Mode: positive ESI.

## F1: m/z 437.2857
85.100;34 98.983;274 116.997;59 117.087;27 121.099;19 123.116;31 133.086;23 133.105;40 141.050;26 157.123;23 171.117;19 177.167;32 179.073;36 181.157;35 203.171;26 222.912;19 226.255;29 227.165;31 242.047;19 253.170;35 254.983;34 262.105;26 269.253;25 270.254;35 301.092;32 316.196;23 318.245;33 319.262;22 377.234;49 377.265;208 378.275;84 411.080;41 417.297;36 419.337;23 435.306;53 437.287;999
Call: Best ion formula, uncertain: C23H42NaO6+. A better scan would help confirm this. (p = 0.51). RT 7.4 min.
Assigned peaks: 85.100 C6H13+; 123.116 C9H15+; 171.117 C13H15+; 181.157 C10H22NaO+; 227.165 C13H23O3+; 319.262 C21H35O2+; 377.265 C21H38NaO4+ (C2H4O2 lost); 437.287 C23H42NaO6+ (precursor)

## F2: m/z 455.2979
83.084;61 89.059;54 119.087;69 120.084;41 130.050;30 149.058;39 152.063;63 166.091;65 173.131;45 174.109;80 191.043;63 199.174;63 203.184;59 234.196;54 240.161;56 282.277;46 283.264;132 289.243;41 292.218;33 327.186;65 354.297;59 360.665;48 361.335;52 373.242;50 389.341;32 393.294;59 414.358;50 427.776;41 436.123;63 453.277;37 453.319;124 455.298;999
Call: Low-mass fragments fit 130.050 C5H8NO3+, 89.059 C4H9O2+. RT 7.6 min.

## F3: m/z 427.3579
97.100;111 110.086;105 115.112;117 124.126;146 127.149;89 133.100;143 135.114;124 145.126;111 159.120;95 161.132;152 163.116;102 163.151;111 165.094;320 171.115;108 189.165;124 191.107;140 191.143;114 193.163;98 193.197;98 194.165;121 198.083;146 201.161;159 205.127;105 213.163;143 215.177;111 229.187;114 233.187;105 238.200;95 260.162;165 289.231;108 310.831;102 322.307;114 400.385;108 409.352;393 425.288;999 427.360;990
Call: Low-mass fragments fit 161.132 C12H17+, 127.149 C9H19+, 115.112 C7H15O+. RT 7.6 min.

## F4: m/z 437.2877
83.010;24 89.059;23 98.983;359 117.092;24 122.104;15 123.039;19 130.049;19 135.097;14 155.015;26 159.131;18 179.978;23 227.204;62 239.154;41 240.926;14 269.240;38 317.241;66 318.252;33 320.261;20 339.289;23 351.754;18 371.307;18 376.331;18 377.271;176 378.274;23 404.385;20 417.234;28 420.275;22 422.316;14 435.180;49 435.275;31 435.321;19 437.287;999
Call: Low-mass fragments fit 130.049 C5H8NO3+, 89.059 C4H9O2+. RT 7.4 min.

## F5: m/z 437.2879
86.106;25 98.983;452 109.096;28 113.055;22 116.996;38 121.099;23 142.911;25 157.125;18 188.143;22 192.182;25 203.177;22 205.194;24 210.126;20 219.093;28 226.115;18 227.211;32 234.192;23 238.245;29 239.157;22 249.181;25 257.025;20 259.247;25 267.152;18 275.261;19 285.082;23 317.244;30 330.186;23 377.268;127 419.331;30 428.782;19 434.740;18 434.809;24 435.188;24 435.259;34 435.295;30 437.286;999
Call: Best ion formula, uncertain: C25H41O6+. A better scan would help confirm this. RT 7.3 min.

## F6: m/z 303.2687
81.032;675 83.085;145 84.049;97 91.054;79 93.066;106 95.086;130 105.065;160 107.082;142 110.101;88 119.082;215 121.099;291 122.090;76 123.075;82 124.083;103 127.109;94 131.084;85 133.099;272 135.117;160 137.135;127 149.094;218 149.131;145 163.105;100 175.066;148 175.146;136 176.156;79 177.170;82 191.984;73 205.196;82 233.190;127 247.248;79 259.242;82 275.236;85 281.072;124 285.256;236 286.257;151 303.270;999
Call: Precursor loses C2H4 to 275.236. Low-mass fragments fit 135.117 C10H15+, 95.086 C7H11+, 91.054 C7H7+, 83.085 C6H11+. RT 7.4 min.

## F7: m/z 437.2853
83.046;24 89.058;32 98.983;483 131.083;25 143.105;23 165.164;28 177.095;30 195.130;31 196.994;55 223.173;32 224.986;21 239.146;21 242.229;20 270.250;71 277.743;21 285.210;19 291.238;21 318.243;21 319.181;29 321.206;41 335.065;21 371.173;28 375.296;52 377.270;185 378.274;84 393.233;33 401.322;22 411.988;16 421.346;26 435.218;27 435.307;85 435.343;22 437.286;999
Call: Best ion formula, uncertain: C23H42NaO6+. A better scan would help confirm this. (p = 0.75). RT 7.4 min.
Assigned peaks: 83.046 C3H8NaO+; 165.164 C12H21+; 377.270 C23H37O4+ (H5NaO2 lost); 437.286 C23H42NaO6+ (precursor)

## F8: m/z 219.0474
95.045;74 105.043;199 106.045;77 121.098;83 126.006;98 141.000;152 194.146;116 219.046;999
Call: Best ion formula, uncertain: C12H11O2S+. RT 7.3 min.

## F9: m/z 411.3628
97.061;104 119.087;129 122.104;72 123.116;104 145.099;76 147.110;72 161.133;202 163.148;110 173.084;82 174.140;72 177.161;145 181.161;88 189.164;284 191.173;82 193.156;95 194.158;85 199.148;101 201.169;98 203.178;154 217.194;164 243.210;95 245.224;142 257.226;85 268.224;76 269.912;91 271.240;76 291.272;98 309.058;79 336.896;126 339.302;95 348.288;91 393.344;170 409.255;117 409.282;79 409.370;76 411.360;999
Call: Best ion formula, uncertain: C29H47O+. RT 7.5 min.

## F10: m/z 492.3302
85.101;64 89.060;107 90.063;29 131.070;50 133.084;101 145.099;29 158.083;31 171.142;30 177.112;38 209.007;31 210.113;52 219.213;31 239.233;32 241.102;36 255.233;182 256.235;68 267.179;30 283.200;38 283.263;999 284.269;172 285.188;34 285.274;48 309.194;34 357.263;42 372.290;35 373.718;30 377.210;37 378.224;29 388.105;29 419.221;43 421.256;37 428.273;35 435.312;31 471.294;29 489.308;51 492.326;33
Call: Low-mass fragments fit 131.070 C6H11O3+, 89.060 C4H9O2+, 85.101 C6H13+. RT 7.5 min.

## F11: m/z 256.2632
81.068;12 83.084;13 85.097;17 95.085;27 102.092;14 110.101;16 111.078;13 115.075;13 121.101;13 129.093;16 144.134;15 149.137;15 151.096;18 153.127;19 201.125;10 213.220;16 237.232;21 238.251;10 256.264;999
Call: Likely formula C16H33NO ([M+H]+, ion C16H34NO+). RT 7.2 min.

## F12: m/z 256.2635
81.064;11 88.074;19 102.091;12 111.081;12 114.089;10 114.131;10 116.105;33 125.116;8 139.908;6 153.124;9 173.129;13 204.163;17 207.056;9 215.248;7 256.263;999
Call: Likely formula C16H33NO ([M+H]+, ion C16H34NO+). RT 7.2 min.

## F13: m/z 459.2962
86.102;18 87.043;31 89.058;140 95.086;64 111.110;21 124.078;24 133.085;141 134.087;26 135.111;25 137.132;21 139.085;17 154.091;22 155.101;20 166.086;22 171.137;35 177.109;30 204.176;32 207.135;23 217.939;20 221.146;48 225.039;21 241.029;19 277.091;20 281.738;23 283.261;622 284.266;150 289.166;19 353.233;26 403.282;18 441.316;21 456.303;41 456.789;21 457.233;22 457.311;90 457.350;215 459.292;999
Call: Best ion formula, uncertain: C24H43O8+. A better scan would help confirm this. (p = 0.64). RT 7.6 min.
Assigned peaks: 87.043 C4H7O2+; 95.086 C7H11+; 133.085 C6H13O3+; 171.137 C10H19O2+; 283.261 C18H35O2+; 353.233 C20H33O5+; 459.292 C24H43O8+ (precursor)

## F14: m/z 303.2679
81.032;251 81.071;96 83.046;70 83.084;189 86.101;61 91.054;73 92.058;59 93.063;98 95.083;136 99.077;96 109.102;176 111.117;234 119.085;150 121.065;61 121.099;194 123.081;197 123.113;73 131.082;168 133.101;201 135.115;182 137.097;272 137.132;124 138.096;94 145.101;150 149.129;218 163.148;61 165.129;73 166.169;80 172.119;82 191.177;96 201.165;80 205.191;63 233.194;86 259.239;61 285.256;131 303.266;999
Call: Composition C21H35O+; not identified further. A better scan would help confirm this. RT 7.5 min.

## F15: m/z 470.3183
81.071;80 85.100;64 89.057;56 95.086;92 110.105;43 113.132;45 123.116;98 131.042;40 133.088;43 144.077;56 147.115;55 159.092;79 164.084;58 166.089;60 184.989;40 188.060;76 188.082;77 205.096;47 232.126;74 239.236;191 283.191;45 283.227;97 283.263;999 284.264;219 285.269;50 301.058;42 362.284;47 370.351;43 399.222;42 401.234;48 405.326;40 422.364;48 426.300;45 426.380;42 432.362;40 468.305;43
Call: Low-mass fragments fit 95.086 C7H11+, 85.100 C6H13+, 81.071 C6H9+. RT 7.5 min.

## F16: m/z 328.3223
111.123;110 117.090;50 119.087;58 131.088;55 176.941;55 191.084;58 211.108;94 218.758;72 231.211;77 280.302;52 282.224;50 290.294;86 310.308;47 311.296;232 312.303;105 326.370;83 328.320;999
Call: Best ion formula, uncertain: C20H42NO2+. RT 7.6 min.

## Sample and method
Organism or sample type: Homo sapiens
Acquired on: maXis
Study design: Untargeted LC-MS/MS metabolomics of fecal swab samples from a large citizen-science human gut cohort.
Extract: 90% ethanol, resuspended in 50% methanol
Material: feces
Dataset: AmericanGut3K dataset
Tags: Fecal
